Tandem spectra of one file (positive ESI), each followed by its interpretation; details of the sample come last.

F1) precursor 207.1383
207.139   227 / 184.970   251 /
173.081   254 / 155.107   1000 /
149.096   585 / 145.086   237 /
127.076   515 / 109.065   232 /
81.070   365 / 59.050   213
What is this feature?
Likely formula C13H18O2 ([M+H]+, ion C13H19O2+). RT 1.4 min.
Annotated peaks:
- 59.050 C3H7O+ (C10H12O lost)
- 81.070 C6H9+ (C7H10O2 lost)
- 109.065 C7H9O+ (C6H10O lost)
- 127.076 C7H11O2+ (C6H8 lost)
- 149.096 C10H13O+ (C3H6O lost)
- 155.107 C9H15O2+ (C4H4 lost)
- 207.139 C13H19O2+ (precursor)

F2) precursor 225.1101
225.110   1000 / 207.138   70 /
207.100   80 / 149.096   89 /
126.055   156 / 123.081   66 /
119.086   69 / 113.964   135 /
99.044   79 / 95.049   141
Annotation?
Likely formula C10H18O4 ([M+Na]+, ion C10H18NaO4+). This scan alone may not settle the call. RT 1.4 min.
Annotated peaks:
- 95.049 C6H7O+ (C4H11NaO3 lost)
- 99.044 C5H7O2+ (C5H11NaO2 lost)
- 119.086 C9H11+ (CH7NaO4 lost)
- 123.081 C8H11O+ (C2H7NaO3 lost)
- 149.096 C10H13O+ (H5NaO3 lost)
- 207.100 C10H16NaO3+ (H2O lost)
- 225.110 C10H18NaO4+ (precursor)

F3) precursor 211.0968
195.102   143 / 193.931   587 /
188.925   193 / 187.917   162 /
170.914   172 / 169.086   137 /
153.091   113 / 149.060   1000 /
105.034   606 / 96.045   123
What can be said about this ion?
Tentatively 2-(2-Hydroxyethoxy)ethyl benzoate, O=C(OCCOCCO)c1ccccc1 (C11H14O4, [M+H]+). Class: Benzene and substituted derivatives. RT 1.4 min.
Possible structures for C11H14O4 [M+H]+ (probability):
- 2-(2-Hydroxyethoxy)ethyl benzoate, O=C(OCCOCCO)c1ccccc1: 0.52
- not listed: 0.48
Annotated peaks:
- 105.034 C7H5O+ (C4H10O3 lost)
- 149.060 C9H9O2+ (C2H6O2 lost)
- 153.091 C9H13O2+ (C2H2O2 lost)
- 169.086 C9H13O3+ (C2H2O lost)

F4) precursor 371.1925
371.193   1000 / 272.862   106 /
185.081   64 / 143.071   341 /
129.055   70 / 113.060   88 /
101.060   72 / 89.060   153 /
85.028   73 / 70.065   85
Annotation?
Best ion formula, uncertain: C16H27N4O6+. This scan alone may not settle the call. RT 1.4 min.
Annotated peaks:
- 70.065 C4H8N+
- 85.028 C4H5O2+
- 89.060 C4H9O2+
- 101.060 C5H9O2+
- 113.060 C6H9O2+
- 129.055 C6H9O3+
- 143.071 C7H11O3+
- 185.081 C9H13O4+ (C7H14N4O2 lost)
- 371.193 C16H27N4O6+ (precursor)

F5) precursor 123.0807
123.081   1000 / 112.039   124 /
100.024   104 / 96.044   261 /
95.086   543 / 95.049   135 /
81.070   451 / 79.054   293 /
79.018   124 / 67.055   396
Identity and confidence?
Likely formula C8H10O ([M+H]+, ion C8H11O+). RT 1.4 min.
Annotated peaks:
- 67.055 C5H7+ (C3H4O lost)
- 79.018 C5H3O+ (C3H8 lost)
- 79.054 C6H7+ (C2H4O lost)
- 81.070 C6H9+ (C2H2O lost)
- 95.049 C6H7O+ (C2H4 lost)
- 95.086 C7H11+ (CO lost)
- 123.081 C8H11O+ (precursor)

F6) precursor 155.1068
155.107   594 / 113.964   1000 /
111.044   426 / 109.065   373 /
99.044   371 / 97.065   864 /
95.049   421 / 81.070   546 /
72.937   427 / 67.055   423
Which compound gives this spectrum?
The ion is C9H15O2+. Possibly formed in the source. RT 1.4 min.
Annotated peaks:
- 67.055 C5H7+ (C4H8O2 lost)
- 81.070 C6H9+ (C3H6O2 lost)
- 95.049 C6H7O+ (C3H8O lost)
- 97.065 C6H9O+ (C3H6O lost)
- 99.044 C5H7O2+ (C4H8 lost)
- 109.065 C7H9O+ (C2H6O lost)
- 111.044 C6H7O2+ (C3H8 lost)
- 155.107 C9H15O2+ (precursor)

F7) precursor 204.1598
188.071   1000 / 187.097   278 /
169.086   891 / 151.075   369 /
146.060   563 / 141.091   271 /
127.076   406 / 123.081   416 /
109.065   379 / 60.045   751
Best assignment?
The ion is C10H22NO3+. This scan alone may not settle the call. RT 1.4 min.

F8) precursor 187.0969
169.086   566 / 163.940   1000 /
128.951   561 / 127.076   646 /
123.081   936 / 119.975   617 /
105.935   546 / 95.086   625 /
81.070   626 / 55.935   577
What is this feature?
The ion is C9H15O4+. RT 1.4 min.
Annotated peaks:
- 81.070 C6H9+ (C3H6O4 lost)
- 95.086 C7H11+ (C2H4O4 lost)
- 123.081 C8H11O+ (CH2O2 + H2O lost)
- 127.076 C7H11O2+ (C2H4O2 lost)
- 169.086 C9H13O3+ (H2O lost)

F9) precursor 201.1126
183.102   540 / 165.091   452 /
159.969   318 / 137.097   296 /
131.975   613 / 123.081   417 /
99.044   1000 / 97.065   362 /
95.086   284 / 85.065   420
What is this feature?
Likely formula C10H16O4 ([M+H]+, ion C10H17O4+). RT 1.5 min.
Possible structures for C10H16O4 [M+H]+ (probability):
- 6,9-dioxo-decanoic acid, CC(=O)CCC(=O)CCCCC(=O)O: 0.30
- not listed: 0.70
Annotated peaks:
- 85.065 C5H9O+ (C5H8O3 lost)
- 95.086 C7H11+ (C3H6O4 lost)
- 97.065 C6H9O+ (C4H8O3 lost)
- 99.044 C5H7O2+ (C5H10O2 lost)
- 123.081 C8H11O+ (C2H6O3 lost)
- 137.097 C9H13O+ (CH2O2 + H2O lost)
- 165.091 C10H13O2+ (2 H2O lost)
- 183.102 C10H15O3+ (H2O lost)

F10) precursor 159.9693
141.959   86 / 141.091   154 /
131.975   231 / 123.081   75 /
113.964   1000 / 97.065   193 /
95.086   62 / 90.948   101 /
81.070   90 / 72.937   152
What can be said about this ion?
Reads as inorganic or metal-containing ion. RT 1.5 min.

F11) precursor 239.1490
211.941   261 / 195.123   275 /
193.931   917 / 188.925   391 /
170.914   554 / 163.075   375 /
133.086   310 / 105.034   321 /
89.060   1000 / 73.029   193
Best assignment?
Best ion formula, uncertain: C10H23O6+. Much of the strong signal is not assigned to this ion. RT 1.5 min.

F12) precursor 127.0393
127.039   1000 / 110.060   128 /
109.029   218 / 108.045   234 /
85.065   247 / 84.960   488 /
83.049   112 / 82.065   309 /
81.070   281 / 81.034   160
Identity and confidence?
Best ion formula, uncertain: C6H7O3+. This scan alone may not settle the call. Much of the strong signal is not assigned to this ion. RT 1.5 min.

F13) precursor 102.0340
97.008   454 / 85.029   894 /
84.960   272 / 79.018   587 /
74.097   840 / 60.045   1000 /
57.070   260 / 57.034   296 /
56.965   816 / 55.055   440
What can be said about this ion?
Not annotated. RT 1.5 min.

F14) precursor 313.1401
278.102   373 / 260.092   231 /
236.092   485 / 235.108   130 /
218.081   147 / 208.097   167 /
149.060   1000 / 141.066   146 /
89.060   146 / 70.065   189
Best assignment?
Likely formula C14H17NO6 ([M+NH4]+, ion C14H21N2O6+). RT 1.5 min.
Annotated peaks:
- 70.065 C4H8N+
- 89.060 C4H9O2+
- 141.066 C6H9N2O2+ (C8H12O4 lost)
- 149.060 C9H9O2+ (C5H12N2O4 lost)
- 208.097 C11H14NO3+ (C3H7NO3 lost)
- 218.081 C12H12NO3+ (C2H9NO3 lost)
- 235.108 C12H15N2O3+ (C2H6O3 lost)
- 236.092 C12H14NO4+ (C2H7NO2 lost)
- 260.092 C14H14NO4+ (2 H2O + NH3 lost)
- 278.102 C14H16NO5+ (H2O + NH3 lost)

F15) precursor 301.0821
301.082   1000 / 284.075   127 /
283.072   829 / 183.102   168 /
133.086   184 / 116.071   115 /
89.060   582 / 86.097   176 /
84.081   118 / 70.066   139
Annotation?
Best ion formula, uncertain: C15H13N2O5+. This scan alone may not settle the call. RT 1.5 min.

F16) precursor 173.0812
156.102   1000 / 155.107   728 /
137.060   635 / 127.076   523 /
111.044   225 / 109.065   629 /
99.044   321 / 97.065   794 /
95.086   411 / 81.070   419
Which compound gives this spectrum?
Likely formula C8H12O4 ([M+H]+, ion C8H13O4+). RT 1.5 min.
Annotated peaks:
- 81.070 C6H9+ (C2H4O4 lost)
- 95.086 C7H11+ (CH2O4 lost)
- 97.065 C6H9O+ (C2H4O3 lost)
- 99.044 C5H7O2+ (C3H6O2 lost)
- 109.065 C7H9O+ (CH2O2 + H2O lost)
- 111.044 C6H7O2+ (C2H6O2 lost)
- 127.076 C7H11O2+ (CH2O2 lost)
- 137.060 C8H9O2+ (2 H2O lost)

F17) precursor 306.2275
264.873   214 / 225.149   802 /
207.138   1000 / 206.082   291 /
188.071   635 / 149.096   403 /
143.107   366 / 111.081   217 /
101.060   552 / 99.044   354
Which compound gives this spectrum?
Likely formula C15H28O5 ([M+NH4]+, ion C15H32NO5+). RT 1.5 min.
Annotated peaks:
- 99.044 C5H7O2+
- 101.060 C5H9O2+
- 111.081 C7H11O+ (C8H21NO4 lost)
- 143.107 C8H15O2+ (C7H17NO3 lost)
- 149.096 C10H13O+ (C5H19NO4 lost)
- 207.138 C13H19O2+ (C2H13NO3 lost)
- 225.149 C13H21O3+ (C2H11NO2 lost)

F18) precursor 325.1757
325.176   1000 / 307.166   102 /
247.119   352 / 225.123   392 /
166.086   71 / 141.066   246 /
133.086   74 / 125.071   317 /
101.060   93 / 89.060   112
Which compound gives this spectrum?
Likely formula C16H24N2O5 ([M+H]+, ion C16H25N2O5+). This scan alone may not settle the call. RT 1.5 min.
Annotated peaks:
- 89.060 C4H9O2+
- 101.060 C5H9O2+
- 125.071 C6H9N2O+
- 133.086 C6H13O3+ (C10H12N2O2 lost)
- 141.066 C6H9N2O2+ (C10H16O3 lost)
- 166.086 C9H12NO2+ (C7H13NO3 lost)
- 225.123 C11H17N2O3+ (C5H8O2 lost)
- 307.166 C16H23N2O4+ (H2O lost)
- 325.176 C16H25N2O5+ (precursor)

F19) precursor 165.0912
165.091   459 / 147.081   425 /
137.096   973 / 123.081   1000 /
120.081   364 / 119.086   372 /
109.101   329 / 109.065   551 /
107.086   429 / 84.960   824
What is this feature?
Neutral losses: H2O to 147.081, CO to 137.096, C2H2O to 123.081, CH2O2 to 119.086. Low-mass fragments fit 137.096 C9H13O+, 123.081 C8H11O+, 120.081 C8H10N+, 119.086 C9H11+, 109.101 C8H13+, 109.065 C7H9O+, 107.086 C8H11+. Possible markers: 120.081 (phenylalanine immonium). RT 1.5 min.

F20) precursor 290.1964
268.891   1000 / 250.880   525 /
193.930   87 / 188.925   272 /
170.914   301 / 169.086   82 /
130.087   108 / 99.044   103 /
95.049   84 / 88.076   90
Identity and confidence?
Best ion formula, uncertain: C14H28NO5+. This scan alone may not settle the call. Much of the strong signal is not assigned to this ion. RT 1.6 min.

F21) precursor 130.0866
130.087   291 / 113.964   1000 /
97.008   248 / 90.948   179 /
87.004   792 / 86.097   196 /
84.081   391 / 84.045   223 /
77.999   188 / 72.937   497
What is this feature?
Likely formula C6H11NO2 ([M+H]+, ion C6H12NO2+). Much of the strong signal is not assigned to this ion. RT 1.6 min.

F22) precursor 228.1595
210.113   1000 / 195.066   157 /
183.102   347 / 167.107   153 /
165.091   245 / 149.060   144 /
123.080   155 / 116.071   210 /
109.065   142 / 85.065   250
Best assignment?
Best ion formula, uncertain: C12H22NO3+. RT 1.6 min.
Annotated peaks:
- 85.065 C5H9O+ (C7H13NO2 lost)
- 109.065 C7H9O+ (C5H13NO2 lost)
- 123.080 C8H11O+ (C4H11NO2 lost)
- 165.091 C10H13O2+ (C2H9NO lost)
- 167.107 C10H15O2+ (C2H7NO lost)
- 183.102 C10H15O3+ (C2H7N lost)

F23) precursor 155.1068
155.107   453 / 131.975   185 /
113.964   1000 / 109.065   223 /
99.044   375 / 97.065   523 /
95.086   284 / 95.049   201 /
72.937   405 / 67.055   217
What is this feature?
Likely formula C9H14O2 ([M+H]+, ion C9H15O2+). RT 1.6 min.
Annotated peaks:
- 67.055 C5H7+ (C4H8O2 lost)
- 95.049 C6H7O+ (C3H8O lost)
- 95.086 C7H11+ (C2H4O2 lost)
- 97.065 C6H9O+ (C3H6O lost)
- 99.044 C5H7O2+ (C4H8 lost)
- 109.065 C7H9O+ (C2H6O lost)
- 155.107 C9H15O2+ (precursor)

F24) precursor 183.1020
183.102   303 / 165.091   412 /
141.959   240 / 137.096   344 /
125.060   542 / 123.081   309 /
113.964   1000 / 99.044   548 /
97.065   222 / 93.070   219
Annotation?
Likely formula C10H14O3 ([M+H]+, ion C10H15O3+). RT 1.6 min.
Annotated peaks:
- 93.070 C7H9+ (C3H6O3 lost)
- 97.065 C6H9O+ (C4H6O2 lost)
- 99.044 C5H7O2+ (C5H8O lost)
- 123.081 C8H11O+ (C2H4O2 lost)
- 125.060 C7H9O2+ (C3H6O lost)
- 137.096 C9H13O+ (CH2O2 lost)
- 165.091 C10H13O2+ (H2O lost)
- 183.102 C10H15O3+ (precursor)

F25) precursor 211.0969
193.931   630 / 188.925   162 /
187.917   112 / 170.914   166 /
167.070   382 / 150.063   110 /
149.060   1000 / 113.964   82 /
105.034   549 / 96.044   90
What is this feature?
Likely formula C11H14O4 ([M+H]+, ion C11H15O4+). RT 1.7 min.
Annotated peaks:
- 105.034 C7H5O+ (C4H10O3 lost)
- 149.060 C9H9O2+ (C2H6O2 lost)
- 167.070 C9H11O3+ (C2H4O lost)

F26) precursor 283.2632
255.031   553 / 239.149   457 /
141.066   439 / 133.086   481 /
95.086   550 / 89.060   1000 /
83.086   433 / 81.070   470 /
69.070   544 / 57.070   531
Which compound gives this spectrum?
Low-mass fragments fit 95.086 C7H11+, 89.060 C4H9O2+, 83.086 C6H11+, 81.070 C6H9+, 69.070 C5H9+, 57.070 C4H9+. Possible markers: 89.060 (polyethylene glycol unit). RT 1.7 min.

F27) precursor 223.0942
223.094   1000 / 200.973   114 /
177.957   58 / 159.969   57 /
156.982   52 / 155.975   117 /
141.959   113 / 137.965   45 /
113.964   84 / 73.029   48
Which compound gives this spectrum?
Best ion formula, uncertain: C10H16NaO4+. RT 1.7 min.

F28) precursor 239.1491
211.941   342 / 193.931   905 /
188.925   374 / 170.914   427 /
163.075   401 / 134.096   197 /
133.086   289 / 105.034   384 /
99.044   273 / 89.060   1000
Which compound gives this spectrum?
Low-mass fragments fit 134.096 C9H12N+, 133.086 C6H13O3+, 89.060 C4H9O2+. Possible markers: 133.086 (polyethylene glycol unit), 89.060 (polyethylene glycol unit). RT 1.7 min.

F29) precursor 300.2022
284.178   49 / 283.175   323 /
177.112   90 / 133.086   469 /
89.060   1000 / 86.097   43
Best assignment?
Tentatively Hexaethylene glycol, OCCOCCOCCOCCOCCOCCO (C12H26O7, [M+NH4]+). Class: Organooxygen compounds. RT 1.7 min.
Possible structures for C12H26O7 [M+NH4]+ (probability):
- Hexaethylene glycol, OCCOCCOCCOCCOCCOCCO: 0.70
- not listed: 0.30
Annotated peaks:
- 89.060 C4H9O2+
- 133.086 C6H13O3+ (C6H17NO4 lost)
- 283.175 C12H27O7+ (NH3 lost)

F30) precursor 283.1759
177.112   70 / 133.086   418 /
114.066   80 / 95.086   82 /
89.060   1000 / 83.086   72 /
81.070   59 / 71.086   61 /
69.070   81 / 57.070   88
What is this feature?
Tentatively Hexaethylene glycol, OCCOCCOCCOCCOCCOCCO (C12H26O7, [M+H]+). Class: Organooxygen compounds. RT 1.7 min.
Possible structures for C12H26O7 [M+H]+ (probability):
- Hexaethylene glycol, OCCOCCOCCOCCOCCOCCO: 0.58
- not listed: 0.42
Annotated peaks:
- 57.070 C4H9+
- 69.070 C5H9+
- 71.086 C5H11+
- 81.070 C6H9+
- 83.086 C6H11+
- 89.060 C4H9O2+ (C8H18O5 lost)
- 95.086 C7H11+ (C5H16O7 lost)
- 133.086 C6H13O3+ (C6H14O4 lost)
- 177.112 C8H17O4+ (C4H10O3 lost)

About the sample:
Source: Homo sapiens
MS platform: Q Exactive
Study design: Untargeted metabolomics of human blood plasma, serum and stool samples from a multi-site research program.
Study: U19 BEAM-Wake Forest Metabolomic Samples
